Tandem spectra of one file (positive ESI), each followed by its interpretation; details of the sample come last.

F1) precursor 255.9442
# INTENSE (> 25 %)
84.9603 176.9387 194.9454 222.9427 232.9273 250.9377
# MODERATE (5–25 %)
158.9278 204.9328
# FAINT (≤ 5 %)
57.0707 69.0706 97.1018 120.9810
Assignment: Likely inorganic or metal-containing ion. tR 66 s.

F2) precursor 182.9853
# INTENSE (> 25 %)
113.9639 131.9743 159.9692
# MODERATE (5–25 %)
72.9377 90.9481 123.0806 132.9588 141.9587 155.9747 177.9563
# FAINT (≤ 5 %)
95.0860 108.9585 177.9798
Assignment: Probably not a sample metabolite as such: iron adduct ion, FeC5H7N2O2+. tR 67 s.

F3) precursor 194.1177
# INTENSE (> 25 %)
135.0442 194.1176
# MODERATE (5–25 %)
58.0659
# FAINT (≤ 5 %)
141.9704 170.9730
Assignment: Ion C11H16NO2+, likely [M]+ of C11H16NO2; structure open. tR 67 s.
Possible structures for C11H16NO2 [M]+ (probability): 0.51 (4-carboxyphenyl)methyl-trimethylazanium, C[N+](C)(C)Cc1ccc(C(=O)O)cc1; 0.06 (3-carboxyphenyl)methyl-trimethylazanium, C[N+](C)(C)Cc1cccc(C(=O)O)c1; 0.43 none of these
Peak assignments: 58.0659 C3H8N+ loss of C8H8O2; 135.0442 C8H7O2+ loss of C3H9N; 194.1176 C11H16NO2+ (precursor)

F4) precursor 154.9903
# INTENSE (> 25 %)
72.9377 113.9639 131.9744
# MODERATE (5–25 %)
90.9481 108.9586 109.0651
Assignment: Likely inorganic or metal-containing ion. tR 65 s.

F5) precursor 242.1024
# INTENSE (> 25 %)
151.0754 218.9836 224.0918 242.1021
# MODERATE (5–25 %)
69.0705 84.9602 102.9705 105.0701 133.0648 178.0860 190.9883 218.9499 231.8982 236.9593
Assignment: Composition C11H16NO5+; not identified further. This scan alone may not settle the call. tR 66 s.

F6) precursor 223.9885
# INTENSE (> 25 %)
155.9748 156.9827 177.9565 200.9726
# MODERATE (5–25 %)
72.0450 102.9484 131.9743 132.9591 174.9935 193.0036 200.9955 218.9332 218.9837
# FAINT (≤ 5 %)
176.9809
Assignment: Likely inorganic or metal-containing ion. tR 66 s.

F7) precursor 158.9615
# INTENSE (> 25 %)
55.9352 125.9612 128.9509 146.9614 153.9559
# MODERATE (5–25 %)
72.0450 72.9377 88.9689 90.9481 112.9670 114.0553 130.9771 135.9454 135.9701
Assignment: Probably not a sample metabolite as such: iron adduct ion, FeC3H5NO3+. tR 66 s.

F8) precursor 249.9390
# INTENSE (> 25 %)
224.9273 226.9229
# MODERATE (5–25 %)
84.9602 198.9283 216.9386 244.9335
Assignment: Likely inorganic or metal-containing ion. tR 64 s.

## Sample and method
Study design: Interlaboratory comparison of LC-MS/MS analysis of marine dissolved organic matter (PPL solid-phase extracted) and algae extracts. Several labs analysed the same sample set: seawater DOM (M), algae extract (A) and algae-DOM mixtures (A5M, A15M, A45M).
Sample metadata: method: laboratory 7; run type: blank
Title: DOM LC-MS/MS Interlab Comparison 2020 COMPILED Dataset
